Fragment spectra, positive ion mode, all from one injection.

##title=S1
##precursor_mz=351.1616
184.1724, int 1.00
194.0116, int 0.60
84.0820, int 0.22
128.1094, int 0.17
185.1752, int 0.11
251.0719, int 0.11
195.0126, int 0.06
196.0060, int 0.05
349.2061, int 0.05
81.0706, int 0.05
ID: By mass alone: 84.0820 C5H10N+, 81.0706 C6H9+. Commonly read as 84.0820 (lysine or pipecolate immonium), though other structures fit. Elutes at 249 s.

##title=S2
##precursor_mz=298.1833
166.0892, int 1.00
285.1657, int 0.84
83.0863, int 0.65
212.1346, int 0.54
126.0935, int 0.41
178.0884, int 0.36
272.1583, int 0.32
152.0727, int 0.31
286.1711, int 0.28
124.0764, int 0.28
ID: By mass alone: 83.0863 C6H11+. Elutes at 253 s.

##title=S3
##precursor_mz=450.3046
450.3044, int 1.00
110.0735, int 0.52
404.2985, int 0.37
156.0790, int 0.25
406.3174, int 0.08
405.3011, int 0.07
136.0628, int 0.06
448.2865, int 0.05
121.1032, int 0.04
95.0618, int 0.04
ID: Precursor loses CO2 to 406.3174, CH2O2 to 404.2985. Elutes at 253 s.

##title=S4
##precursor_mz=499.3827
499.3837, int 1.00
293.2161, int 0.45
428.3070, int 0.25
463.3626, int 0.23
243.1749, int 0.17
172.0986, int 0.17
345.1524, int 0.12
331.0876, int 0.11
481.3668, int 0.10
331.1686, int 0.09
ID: Precursor loses 2 H2O to 463.3626. Elutes at 273 s.

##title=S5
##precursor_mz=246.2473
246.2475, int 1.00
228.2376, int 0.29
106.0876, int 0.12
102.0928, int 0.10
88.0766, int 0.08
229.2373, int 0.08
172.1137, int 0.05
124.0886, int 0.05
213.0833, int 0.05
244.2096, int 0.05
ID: Precursor loses H2O to 228.2376. Elutes at 274 s.

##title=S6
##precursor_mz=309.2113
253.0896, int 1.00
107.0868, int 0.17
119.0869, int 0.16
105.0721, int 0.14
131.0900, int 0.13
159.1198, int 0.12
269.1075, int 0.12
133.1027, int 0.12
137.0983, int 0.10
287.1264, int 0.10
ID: By mass alone: 133.1027 C10H13+, 119.0869 C9H11+, 107.0868 C8H11+. Elutes at 280 s.

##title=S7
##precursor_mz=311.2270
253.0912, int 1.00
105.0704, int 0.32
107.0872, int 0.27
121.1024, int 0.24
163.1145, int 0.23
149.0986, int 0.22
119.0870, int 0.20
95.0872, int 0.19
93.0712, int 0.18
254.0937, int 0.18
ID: By mass alone: 121.1024 C9H13+, 119.0870 C9H11+, 105.0704 C8H9+, 93.0712 C7H9+. Elutes at 283 s.

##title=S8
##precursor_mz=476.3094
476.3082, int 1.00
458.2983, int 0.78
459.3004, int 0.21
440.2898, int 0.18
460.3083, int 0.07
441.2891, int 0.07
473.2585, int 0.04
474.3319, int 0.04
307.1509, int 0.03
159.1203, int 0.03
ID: Ion formula probably C24H43N3NaO5+. Estimated probability 0.53. Elutes at 285 s.
Peaks: 476.3082 precursor; 458.2983 C24H41N3NaO4+; 307.1509 C15H24NaO5+

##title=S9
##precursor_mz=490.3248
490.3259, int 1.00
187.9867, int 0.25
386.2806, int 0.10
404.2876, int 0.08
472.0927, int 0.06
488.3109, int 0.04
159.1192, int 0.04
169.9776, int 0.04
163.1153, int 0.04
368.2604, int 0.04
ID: Unassigned. Elutes at 286 s.

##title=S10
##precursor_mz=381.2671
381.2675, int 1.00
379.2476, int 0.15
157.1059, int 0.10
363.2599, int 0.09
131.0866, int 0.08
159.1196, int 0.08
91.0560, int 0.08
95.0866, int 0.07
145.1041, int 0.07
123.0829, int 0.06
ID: Ion formula probably C22H37O5+. A better scan would help confirm this. Elutes at 286 s.

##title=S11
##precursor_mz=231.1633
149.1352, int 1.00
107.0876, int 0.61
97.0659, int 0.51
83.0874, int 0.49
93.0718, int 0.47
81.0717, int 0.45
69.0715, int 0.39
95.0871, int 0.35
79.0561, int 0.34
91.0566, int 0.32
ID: No confident match or formula. Elutes at 287 s.

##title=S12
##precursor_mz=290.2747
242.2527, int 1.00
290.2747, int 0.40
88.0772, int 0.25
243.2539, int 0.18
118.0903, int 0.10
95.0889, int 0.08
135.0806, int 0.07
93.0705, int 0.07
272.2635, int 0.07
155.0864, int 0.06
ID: Unknown. Elutes at 321 s.

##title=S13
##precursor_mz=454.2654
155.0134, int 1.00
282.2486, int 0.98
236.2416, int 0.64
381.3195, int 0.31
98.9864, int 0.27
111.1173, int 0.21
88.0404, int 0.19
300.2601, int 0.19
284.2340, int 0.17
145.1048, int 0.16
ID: By mass alone: 111.1173 C8H15+, 88.0404 C3H6NO2+. Elutes at 353 s.

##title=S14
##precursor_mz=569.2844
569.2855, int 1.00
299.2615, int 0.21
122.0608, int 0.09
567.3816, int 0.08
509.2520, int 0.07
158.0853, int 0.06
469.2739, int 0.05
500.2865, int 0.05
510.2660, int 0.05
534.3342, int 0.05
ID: Not annotated. Elutes at 362 s.

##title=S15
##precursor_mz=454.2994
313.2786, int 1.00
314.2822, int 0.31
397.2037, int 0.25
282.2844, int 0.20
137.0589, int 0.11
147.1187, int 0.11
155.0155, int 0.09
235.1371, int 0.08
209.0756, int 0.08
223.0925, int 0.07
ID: Ion formula probably C28H40NO4+. A better scan would help confirm this. Estimated probability 0.75. Elutes at 386 s.
Peaks: 137.0589 C8H9O2+

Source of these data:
Organism: Ceratotherium simum simum
Instrument: maXis
Preparation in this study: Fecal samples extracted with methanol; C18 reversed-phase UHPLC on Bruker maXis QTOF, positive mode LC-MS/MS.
This injection: material: feces; method: C18 UHPLC, Bruker maXis QTOF, positive mode; extract: methanol
Title: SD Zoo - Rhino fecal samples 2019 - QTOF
Tags: rhino, transition, fecal metabolome
